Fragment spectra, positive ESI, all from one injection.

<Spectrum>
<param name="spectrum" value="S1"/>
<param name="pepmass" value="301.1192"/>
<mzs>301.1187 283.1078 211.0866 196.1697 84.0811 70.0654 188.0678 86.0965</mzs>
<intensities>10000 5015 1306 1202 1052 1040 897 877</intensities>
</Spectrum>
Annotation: Neutral losses: H2O to 283.1078. Candidate ion formulas, none certain: C16H17N2O4+ 0.68. The first would be C16H16N2O4 as [M+H]+. Under C16H17N2O4+: main product ions: 283.1078 C16H15N2O3+, 211.0866 C13H11N2O+, 84.0811 C5H10N+, 70.0654 C4H8N+. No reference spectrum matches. Observed at 8.0 min.

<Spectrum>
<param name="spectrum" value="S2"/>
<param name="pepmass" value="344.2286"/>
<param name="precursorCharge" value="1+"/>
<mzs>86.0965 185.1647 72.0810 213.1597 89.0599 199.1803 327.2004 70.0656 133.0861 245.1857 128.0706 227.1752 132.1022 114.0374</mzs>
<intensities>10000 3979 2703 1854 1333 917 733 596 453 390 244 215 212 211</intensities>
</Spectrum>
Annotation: Best ion formula, uncertain: C14H34NO8+. A better scan would help confirm this. Observed at 8.0 min.
Peaks:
  327.2004: C14H31O8+ (loss of NH3)
  133.0861: C6H13O3+
  89.0599: C4H9O2+

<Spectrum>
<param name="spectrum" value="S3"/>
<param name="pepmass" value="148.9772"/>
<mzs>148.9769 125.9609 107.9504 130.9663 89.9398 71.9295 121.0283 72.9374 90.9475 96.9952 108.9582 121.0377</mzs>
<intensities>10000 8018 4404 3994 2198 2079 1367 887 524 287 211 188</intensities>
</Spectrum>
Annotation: Reads as inorganic or metal-containing ion. Observed at 7.8 min.

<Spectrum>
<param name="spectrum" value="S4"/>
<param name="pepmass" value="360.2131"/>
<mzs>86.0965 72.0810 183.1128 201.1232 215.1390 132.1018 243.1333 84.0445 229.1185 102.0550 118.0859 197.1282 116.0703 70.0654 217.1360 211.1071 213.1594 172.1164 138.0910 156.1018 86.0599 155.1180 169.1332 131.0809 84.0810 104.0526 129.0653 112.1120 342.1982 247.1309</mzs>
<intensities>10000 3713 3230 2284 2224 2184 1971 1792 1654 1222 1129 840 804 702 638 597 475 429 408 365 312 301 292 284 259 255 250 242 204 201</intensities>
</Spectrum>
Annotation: Tentatively Glu-Val-Ile, CCC(C)C(NC(=O)C(NC(=O)C(N)CCC(=O)O)C(C)C)C(=O)O or a related isomer (C16H29N3O6, [M+H]+). Observed at 7.7 min.
Peaks:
  243.1333: C11H19N2O4+
  229.1185: C10H17N2O4+
  215.1390: C10H19N2O3+
  213.1594: C11H21N2O2+
  211.1071: C10H15N2O3+
  201.1232: C9H17N2O3+
  197.1282: C10H17N2O2+
  183.1128: C9H15N2O2+
  138.0910: C8H12NO+
  132.1018: C6H14NO2+
  118.0859: C5H12NO2+
  116.0703: C5H10NO2+
  102.0550: C4H8NO2+
  86.0965: C5H12N+
  84.0445: C4H6NO+
  72.0810: C4H10N+
  70.0654: C4H8N+
Candidates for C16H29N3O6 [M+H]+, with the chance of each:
  Glu-Val-Ile, CCC(C)C(NC(=O)C(NC(=O)C(N)CCC(=O)O)C(C)C)C(=O)O: 25%
  Glu-Val-Leu, CC(C)CC(NC(=O)C(NC(=O)C(N)CCC(=O)O)C(C)C)C(=O)O: 13%
  none of these: 62%

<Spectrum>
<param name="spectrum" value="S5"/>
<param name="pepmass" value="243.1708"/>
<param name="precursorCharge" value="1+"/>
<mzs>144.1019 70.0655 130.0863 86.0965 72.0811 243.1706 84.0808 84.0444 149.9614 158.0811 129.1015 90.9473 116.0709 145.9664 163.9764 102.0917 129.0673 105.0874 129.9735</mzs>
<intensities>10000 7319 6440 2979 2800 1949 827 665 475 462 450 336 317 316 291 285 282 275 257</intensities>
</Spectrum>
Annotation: Likely formula C12H22N2O3 ([M+H]+, ion C12H23N2O3+). Likely class: Carboxylic acids and derivatives. Observed at 7.8 min.
Peaks:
  243.1706: precursor
  158.0811: C7H12NO3+ (loss of C5H11N)
  144.1019: C7H14NO2+ (loss of C5H9NO)
  130.0863: C6H12NO2+
  129.1015: C6H13N2O+
  86.0965: C5H12N+
  84.0808: C5H10N+
  84.0444: C4H6NO+
  72.0811: C4H10N+
  70.0655: C4H8N+

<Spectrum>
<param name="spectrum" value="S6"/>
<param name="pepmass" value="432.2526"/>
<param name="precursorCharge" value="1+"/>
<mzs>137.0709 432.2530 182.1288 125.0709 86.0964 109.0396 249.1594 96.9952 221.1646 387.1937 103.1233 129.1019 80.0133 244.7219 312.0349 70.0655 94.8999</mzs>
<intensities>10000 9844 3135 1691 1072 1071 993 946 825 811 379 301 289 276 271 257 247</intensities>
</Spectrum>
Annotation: Candidate ion formulas, none certain: C20H38N3O5S+ 0.70; C23H35ClN5O+ 0.10. The first would be C20H37N3O5S as [M+H]+. Under C20H38N3O5S+: main product ions: 387.1937 C18H31N2O5S+, 249.1594 C14H21N2O2+, 221.1646 C13H21N2O+, 182.1288 C9H16N3O+, 137.0709 C7H9N2O+, 125.0709 C6H9N2O+, 109.0396 C5H5N2O+, 96.9952 CH5O3S+, 86.0964 C5H12N+. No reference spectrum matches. Observed at 8.0 min.

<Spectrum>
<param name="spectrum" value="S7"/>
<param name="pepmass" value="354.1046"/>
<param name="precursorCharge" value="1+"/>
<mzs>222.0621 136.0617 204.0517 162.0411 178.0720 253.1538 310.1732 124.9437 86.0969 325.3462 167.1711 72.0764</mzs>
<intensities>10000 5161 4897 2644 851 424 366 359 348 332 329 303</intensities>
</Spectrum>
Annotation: Neutral losses: C5H8O4 to 222.0621. Candidate ion formulas, none certain: C13H16N5O7+ 0.88. The first would be C13H15N5O7 as [M+H]+. Under C13H16N5O7+: fragment formulas: 222.0621 C8H8N5O3+, 204.0517 C8H6N5O2+, 162.0411 C6H4N5O+, 136.0617 C5H6N5+. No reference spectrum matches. Observed at 7.9 min.

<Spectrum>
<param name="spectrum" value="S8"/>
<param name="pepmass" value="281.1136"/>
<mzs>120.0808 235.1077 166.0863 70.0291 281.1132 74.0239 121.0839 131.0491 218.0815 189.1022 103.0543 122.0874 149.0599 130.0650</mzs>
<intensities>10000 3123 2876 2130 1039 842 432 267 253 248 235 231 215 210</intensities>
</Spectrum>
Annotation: Tentatively beta-aspartyl-phenylalanine, NC(CC(=O)NC(Cc1ccccc1)C(=O)O)C(=O)O (C13H16N2O5, [M+H]+). Observed at 8.0 min.
Peaks:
  281.1132: precursor
  235.1077: C12H15N2O3+ (loss of CH2O2)
  166.0863: C9H12NO2+
  120.0808: C8H10N+
  74.0239: C2H4NO2+
  70.0291: C3H4NO+
Candidates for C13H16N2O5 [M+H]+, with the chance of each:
  beta-aspartyl-phenylalanine, NC(CC(=O)NC(Cc1ccccc1)C(=O)O)C(=O)O: 62%
  Asp-Phe, NC(CC(=O)O)C(=O)NC(Cc1ccccc1)C(=O)O: 5%
  none of these: 33%

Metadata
Listed for the study as a whole: Penicillium, Ampelomyces
Instrument: Q Exactive
Preparation in this study: Fungal mycelium culture extract, LC-MS/MS on Q Exactive with Scherzo column and inclusion list for leucinostatins and streptomycins; inter-sample blank injections.
Method: Q Exactive, Scherzo column
Time: 1 week
Material: fungal mycelium culture extract
Dataset: Fungal symbiont annotation validation
Keywords: Fungal symbiont
Repository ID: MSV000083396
